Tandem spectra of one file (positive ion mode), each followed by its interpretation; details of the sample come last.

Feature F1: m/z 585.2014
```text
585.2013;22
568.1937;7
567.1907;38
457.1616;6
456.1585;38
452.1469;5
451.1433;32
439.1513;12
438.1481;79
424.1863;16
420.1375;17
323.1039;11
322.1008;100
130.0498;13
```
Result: Best ion formula, uncertain: C28H33N4O8S+. This scan alone may not settle the call. (p = 0.78). Retention time: 265 s.
Fragment ions: 130.0498 C5H8NO3+; 322.1008 C18H16N3OS+; 420.1375 C23H22N3O3S+; 438.1481 C23H24N3O4S+; 456.1585 C23H26N3O5S+; 567.1907 C28H31N4O7S+; 585.2013 C28H33N4O8S+ (precursor)

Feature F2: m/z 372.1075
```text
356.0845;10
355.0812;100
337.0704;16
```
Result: Best ion formula, uncertain: C19H18NO7+. (p = 0.83). Retention time: 250 s.
Fragment ions: 337.0704 C19H13O6+; 355.0812 C19H15O7+

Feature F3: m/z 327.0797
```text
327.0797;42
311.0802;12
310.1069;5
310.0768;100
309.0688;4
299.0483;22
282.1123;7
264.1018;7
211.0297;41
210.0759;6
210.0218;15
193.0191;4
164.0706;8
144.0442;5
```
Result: Best ion formula, uncertain: C17H15N2O3S+. (p = 0.64). Retention time: 229 s.
Fragment ions: 144.0442 C9H6NO+; 164.0706 C9H10NO2+; 210.0218 C9H8NO3S+; 264.1018 C17H14NO2+; 299.0483 C15H11N2O3S+; 309.0688 C17H13N2O2S+; 310.0768 C17H14N2O2S+•; 327.0797 C17H15N2O3S+ (precursor)

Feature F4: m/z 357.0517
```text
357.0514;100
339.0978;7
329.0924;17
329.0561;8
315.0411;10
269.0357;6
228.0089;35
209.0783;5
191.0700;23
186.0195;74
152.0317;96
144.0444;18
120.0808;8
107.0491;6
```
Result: Mass differences fit C2H2O to 315.0411, C5H7NO3 to 228.0089. Low-mass fragments fit 120.0808 C8H10N+. Retention time: 246 s.

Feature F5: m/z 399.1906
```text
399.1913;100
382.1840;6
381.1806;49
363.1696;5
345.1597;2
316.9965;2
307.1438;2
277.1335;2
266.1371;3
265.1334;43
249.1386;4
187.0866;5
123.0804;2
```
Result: Mass differences fit H2O to 381.1806, 2 H2O to 363.1696. Retention time: 287 s.

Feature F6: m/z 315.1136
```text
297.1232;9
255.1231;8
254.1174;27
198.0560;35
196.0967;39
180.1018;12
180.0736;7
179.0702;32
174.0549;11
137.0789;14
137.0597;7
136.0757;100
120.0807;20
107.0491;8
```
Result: Ion C17H16FN2O3+, likely [M+H]+ of C17H15FN2O3; structure open. (p = 0.70). Retention time: 265 s.
Fragment ions: 107.0491 C7H7O+; 120.0807 C8H10N+; 136.0757 C8H10NO+; 137.0597 C8H9O2+; 174.0549 C10H8NO2+; 179.0702 C10H11O3+; 254.1174 C16H16NO2+

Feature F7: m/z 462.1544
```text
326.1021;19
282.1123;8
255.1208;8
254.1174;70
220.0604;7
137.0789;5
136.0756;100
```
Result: Candidate ion formulas, none certain: C18H28N3O9S+ (100% of fragment height). Retention time: 286 s.

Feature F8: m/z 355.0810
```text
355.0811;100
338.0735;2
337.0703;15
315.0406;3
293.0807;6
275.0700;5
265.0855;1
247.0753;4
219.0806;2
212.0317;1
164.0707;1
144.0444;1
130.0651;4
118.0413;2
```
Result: Best ion formula, uncertain: C19H15O7+. (p = 0.67). Retention time: 250 s.
Fragment ions: 118.0413 C8H6O+•; 219.0806 C16H11O+; 247.0753 C17H11O2+; 265.0855 C17H13O3+; 275.0700 C18H11O3+; 293.0807 C18H13O4+; 337.0703 C19H13O6+; 355.0811 C19H15O7+ (precursor)

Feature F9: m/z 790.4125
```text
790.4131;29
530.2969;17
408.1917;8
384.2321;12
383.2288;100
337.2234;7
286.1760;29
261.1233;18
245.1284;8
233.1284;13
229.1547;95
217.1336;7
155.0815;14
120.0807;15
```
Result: [M+H]+ of C41H55N7O9; probably CCC(C)C(NC(=O)C1CCCN1C(=O)CNC(=O)C1CCCN1C(=O)C(Cc1ccccc1)NC(=O)C1CCCN1C(=O)C(N)Cc1ccc(O)cc1)C(=O)O or a near isomer. (p = 0.72). Retention time: 227 s.
Ranked candidates for C41H55N7O9 [M+H]+: 0.72 CCC(C)C(NC(=O)C1CCCN1C(=O)CNC(=O)C1CCCN1C(=O)C(Cc1ccccc1)NC(=O)C1CCCN1C(=O)C(N)Cc1ccc(O)cc1)C(=O)O; 0.28 not listed
Fragment ions: 120.0807 C8H10N+; 155.0815 C7H11N2O2+; 217.1336 C13H17N2O+; 229.1547 C11H21N2O3+; 233.1284 C13H17N2O2+; 245.1284 C14H17N2O2+; 261.1233 C14H17N2O3+; 530.2969 C27H40N5O6+; 790.4131 C41H56N7O9+ (precursor)

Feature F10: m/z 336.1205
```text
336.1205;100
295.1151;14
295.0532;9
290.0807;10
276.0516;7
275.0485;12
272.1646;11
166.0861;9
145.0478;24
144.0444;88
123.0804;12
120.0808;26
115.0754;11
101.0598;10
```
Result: Best ion formula, uncertain: C18H19NNaO4+. (p = 0.51). Retention time: 266 s.
Fragment ions: 101.0598 C5H9O2+; 115.0754 C6H11O2+; 120.0808 C8H10N+; 123.0804 C8H11O+; 144.0444 C9H6NO+; 166.0861 C9H12NO2+; 336.1205 C18H19NNaO4+ (precursor)

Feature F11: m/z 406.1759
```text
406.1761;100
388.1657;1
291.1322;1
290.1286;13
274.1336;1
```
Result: Ion C23H24N3O4+, likely [M+H]+ of C23H23N3O4; structure open. (p = 0.71). Retention time: 272 s.
Fragment ions: 274.1336 C18H16N3+; 290.1286 C18H16N3O+; 388.1657 C23H22N3O3+; 406.1761 C23H24N3O4+ (precursor)

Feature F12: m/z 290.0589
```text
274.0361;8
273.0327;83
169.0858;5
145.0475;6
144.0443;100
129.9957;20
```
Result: Best ion formula, uncertain: C13H12N3O3S+. (p = 0.87). Retention time: 283 s.
Ranked candidates for C13H8N2O3S [M+NH4]+: 0.17 Indolokine A5, O=C(O)c1csc(C(=O)c2c[nH]c3ccccc23)n1; 0.83 not listed
Fragment ions: 129.9957 C4H4NO2S+; 144.0443 C9H6NO+; 273.0327 C13H9N2O3S+

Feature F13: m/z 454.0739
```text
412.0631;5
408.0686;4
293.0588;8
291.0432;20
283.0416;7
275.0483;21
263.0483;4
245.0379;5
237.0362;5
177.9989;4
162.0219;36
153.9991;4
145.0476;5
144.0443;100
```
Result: Candidate ion formulas, none certain: C18H20N3O7S2+ (100% of fragment height). If right, neutral C18H19N3O7S2, [M+H]+. Assuming C18H20N3O7S2+: assigned ions: 412.0631 C16H18N3O6S2+, 293.0588 C13H13N2O4S+, 291.0432 C13H11N2O4S+, 275.0483 C13H11N2O3S+, 245.0379 C12H9N2O2S+, 162.0219 C5H8NO3S+, 144.0443 C9H6NO+. Retention time: 228 s.

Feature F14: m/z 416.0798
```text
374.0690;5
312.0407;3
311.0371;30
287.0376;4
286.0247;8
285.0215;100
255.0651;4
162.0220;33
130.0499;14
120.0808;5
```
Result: Candidate ion formulas, none certain: C20H18NO7S+ (96% of fragment height). Assuming C20H18NO7S+: fragments: 374.0690 C18H16NO6S+, 311.0371 C17H11O4S+, 287.0376 C15H11O4S+, 285.0215 C15H9O4S+, 255.0651 C15H11O4+, 162.0220 C5H8NO3S+, 130.0499 C5H8NO3+, 120.0808 C8H10N+. Retention time: 242 s.

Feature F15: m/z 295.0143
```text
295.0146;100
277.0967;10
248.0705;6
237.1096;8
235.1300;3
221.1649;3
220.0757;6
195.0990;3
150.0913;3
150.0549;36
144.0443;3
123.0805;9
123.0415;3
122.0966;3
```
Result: Best ion formula, uncertain: C13H8N2NaO3S+. This ion alone may not settle the call. Retention time: 282 s.

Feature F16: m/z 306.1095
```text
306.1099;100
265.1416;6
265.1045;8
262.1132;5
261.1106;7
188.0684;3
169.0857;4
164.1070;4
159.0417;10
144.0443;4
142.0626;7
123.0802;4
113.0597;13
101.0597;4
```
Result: Low-mass fragments fit 101.0597 C5H9O2+. Retention time: 288 s.

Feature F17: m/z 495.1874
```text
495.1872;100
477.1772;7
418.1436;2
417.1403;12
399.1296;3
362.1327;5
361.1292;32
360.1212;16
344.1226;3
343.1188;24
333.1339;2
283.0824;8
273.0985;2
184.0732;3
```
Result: Candidate ion formulas, none certain: C25H27N4O7+ (94% of fragment height). Mass differences fit H2O to 477.1772, C6H6 to 417.1403. Retention time: 243 s.

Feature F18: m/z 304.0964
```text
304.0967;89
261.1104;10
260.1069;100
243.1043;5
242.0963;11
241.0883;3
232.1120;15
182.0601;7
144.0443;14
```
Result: Ion C19H14NO3+, likely [M+H]+ of C19H13NO3; structure open. (p = 0.86). Retention time: 284 s.
Fragment ions: 144.0443 C9H6NO+; 182.0601 C12H8NO+; 232.1120 C17H14N+; 242.0963 C18H12N+; 260.1069 C18H14NO+; 304.0967 C19H14NO3+ (precursor)

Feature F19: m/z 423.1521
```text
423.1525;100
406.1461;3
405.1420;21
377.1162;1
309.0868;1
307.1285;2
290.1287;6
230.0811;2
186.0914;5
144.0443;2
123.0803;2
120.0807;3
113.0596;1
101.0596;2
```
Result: Candidate ion formulas, none certain: C21H24N2NaO6+ (87% of fragment height). If right, neutral C21H24N2O6, [M+Na]+. Assuming C21H24N2NaO6+: main product ions: 405.1420 C21H22N2NaO5+, 309.0868 C17H13N2O4+, 307.1285 C15H19N2O5+, 230.0811 C13H12NO3+, 186.0914 C12H12NO+, 144.0443 C9H6NO+, 123.0803 C8H11O+, 120.0807 C8H10N+, 113.0596 C6H9O2+, 101.0596 C5H9O2+. Mass differences fit H2O to 405.1420. Retention time: 242 s.

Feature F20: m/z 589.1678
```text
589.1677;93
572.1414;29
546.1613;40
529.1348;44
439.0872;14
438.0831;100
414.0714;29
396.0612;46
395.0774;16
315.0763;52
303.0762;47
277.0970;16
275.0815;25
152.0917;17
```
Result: Best ion formula, uncertain: C23H30N6NaO9S+. (p = 0.59). Retention time: 249 s.
Fragment ions: 152.0917 C5H14NO4+; 529.1348 C22H26N4NaO8S+; 546.1613 C22H29N5NaO8S+; 572.1414 C23H27N5NaO9S+; 589.1677 C23H30N6NaO9S+ (precursor)

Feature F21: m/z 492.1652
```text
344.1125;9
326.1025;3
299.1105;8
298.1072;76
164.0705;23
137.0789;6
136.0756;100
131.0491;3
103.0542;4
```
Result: Best ion formula, uncertain: C27H26NO8+. (p = 0.58). Retention time: 290 s.
Fragment ions: 136.0756 C8H10NO+; 164.0705 C9H10NO2+; 298.1072 C17H16NO4+; 344.1125 C18H18NO6+

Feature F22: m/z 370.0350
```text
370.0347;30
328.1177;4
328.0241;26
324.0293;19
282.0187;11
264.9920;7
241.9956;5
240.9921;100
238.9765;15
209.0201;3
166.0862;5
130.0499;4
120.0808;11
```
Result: Candidate ion formulas, none certain: C15H14Cl2N3O4+ (86% of fragment height); C13H12N3O8S+ (86% of fragment height); C13H14N3O6P2+ (86% of fragment height). Mass differences fit C2H2O to 328.0241, CH2O2 to 324.0293, C5H7NO3 to 240.9921. Low-mass fragments fit 120.0808 C8H10N+. Retention time: 236 s.

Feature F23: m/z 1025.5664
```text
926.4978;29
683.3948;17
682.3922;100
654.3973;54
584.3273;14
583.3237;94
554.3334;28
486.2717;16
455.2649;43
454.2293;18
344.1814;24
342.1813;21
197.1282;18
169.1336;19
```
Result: Best ion formula, uncertain: C50H77N10O13+. (p = 0.52). Retention time: 224 s.
Fragment ions: 169.1336 C9H17N2O+; 197.1282 C10H17N2O2+; 342.1813 C19H24N3O3+; 926.4978 C45H68N9O12+

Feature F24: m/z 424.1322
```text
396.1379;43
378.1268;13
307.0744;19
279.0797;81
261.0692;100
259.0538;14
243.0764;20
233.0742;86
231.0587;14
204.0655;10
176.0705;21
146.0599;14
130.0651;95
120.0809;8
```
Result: Ion C22H22N3O4S+, likely [M+H]+ of C22H21N3O4S; structure open. (p = 0.81). Retention time: 289 s.
Fragment ions: 120.0809 C8H10N+; 130.0651 C9H8N+; 146.0599 C9H8NO+; 176.0705 C10H10NO2+; 204.0655 C11H10NO3+; 231.0587 C12H11N2OS+; 233.0742 C12H13N2OS+; 243.0764 C13H11N2O3+; 307.0744 C14H15N2O4S+; 378.1268 C21H20N3O2S+; 396.1379 C21H22N3O3S+

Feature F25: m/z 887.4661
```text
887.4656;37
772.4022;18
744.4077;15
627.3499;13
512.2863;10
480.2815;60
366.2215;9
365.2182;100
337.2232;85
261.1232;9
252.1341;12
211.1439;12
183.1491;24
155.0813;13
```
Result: Ion C46H63N8O10+, likely [M+H]+ of C46H62N8O10; structure open. Class: Carboxylic acids and derivatives. (p = 0.78). Retention time: 231 s.
Ranked candidates for C46H62N8O10 [M+H]+: 0.30 CCC(C)C(NC(=O)C1CCCN1C(=O)CNC(=O)C1CCCN1C(=O)C(Cc1ccccc1)NC(=O)C1CCCN1C(=O)C(N)Cc1ccc(O)cc1)C(=O)N1CCCC1C(=O)O; 0.03 CC(C)CC(NC(=O)C1CCCN1C(=O)CNC(=O)C1CCCN1C(=O)C(Cc1ccccc1)NC(=O)C1CCCN1C(=O)C(N)Cc1ccc(O)cc1)C(=O)N1CCCC1C(=O)O (in silico); 0.67 not listed
Fragment ions: 155.0813 C7H11N2O2+; 183.1491 C10H19N2O+; 211.1439 C11H19N2O2+; 252.1341 C12H18N3O3+; 261.1232 C14H17N2O3+; 887.4656 C46H63N8O10+ (precursor)

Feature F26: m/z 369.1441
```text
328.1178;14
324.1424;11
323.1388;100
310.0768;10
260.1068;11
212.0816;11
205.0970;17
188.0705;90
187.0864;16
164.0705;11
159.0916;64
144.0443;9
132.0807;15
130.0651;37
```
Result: Ion C20H21N2O5+, likely [M+H]+ of C20H20N2O5; structure open. This scan alone may not settle the call. (p = 0.80). Retention time: 232 s.
Fragment ions: 130.0651 C9H8N+; 132.0807 C9H10N+; 144.0443 C9H6NO+; 159.0916 C10H11N2+; 164.0705 C9H10NO2+; 187.0864 C11H11N2O+; 188.0705 C11H10NO2+; 205.0970 C11H13N2O2+; 260.1068 C18H14NO+; 323.1388 C19H19N2O3+; 328.1178 C18H18NO5+

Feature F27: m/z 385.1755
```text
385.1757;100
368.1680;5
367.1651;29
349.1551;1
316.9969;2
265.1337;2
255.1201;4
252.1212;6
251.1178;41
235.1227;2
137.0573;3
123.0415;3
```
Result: Best ion formula, uncertain: C21H25N2O5+. (p = 0.88). Retention time: 285 s.
Fragment ions: 235.1227 C16H15N2+; 251.1178 C16H15N2O+; 265.1337 C17H17N2O+; 367.1651 C21H23N2O4+; 385.1757 C21H25N2O5+ (precursor)

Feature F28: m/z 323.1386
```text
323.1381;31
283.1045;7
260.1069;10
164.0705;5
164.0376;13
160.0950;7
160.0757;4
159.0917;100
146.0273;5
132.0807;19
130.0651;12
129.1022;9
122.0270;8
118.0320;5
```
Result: Ion C19H19N2O3+, likely [M+H]+ of C19H18N2O3; structure open. (p = 0.89). Retention time: 228 s.
Fragment ions: 130.0651 C9H8N+; 132.0807 C9H10N+; 159.0917 C10H11N2+; 160.0757 C10H10NO+; 164.0705 C9H10NO2+; 260.1069 C18H14NO+; 323.1381 C19H19N2O3+ (precursor)

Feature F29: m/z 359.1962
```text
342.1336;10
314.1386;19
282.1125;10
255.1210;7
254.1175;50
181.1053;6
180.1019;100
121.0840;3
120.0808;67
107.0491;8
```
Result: Best ion formula, uncertain: C20H27N2O4+. (p = 0.81). Retention time: 267 s.
Fragment ions: 107.0491 C7H7O+; 120.0808 C8H10N+; 180.1019 C10H14NO2+; 254.1175 C16H16NO2+; 282.1125 C17H16NO3+; 314.1386 C18H20NO4+

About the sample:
Source: Streptomyces sp.
Acquired on: Q Exactive
Preparation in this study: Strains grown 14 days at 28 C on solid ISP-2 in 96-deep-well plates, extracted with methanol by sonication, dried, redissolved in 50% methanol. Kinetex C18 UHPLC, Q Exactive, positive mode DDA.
This injection: time: 14 days; material: culture extract; method: C18 reversed phase, positive mode DDA, Q Exactive; extract: methanol; medium: ISP-2 agar
Study: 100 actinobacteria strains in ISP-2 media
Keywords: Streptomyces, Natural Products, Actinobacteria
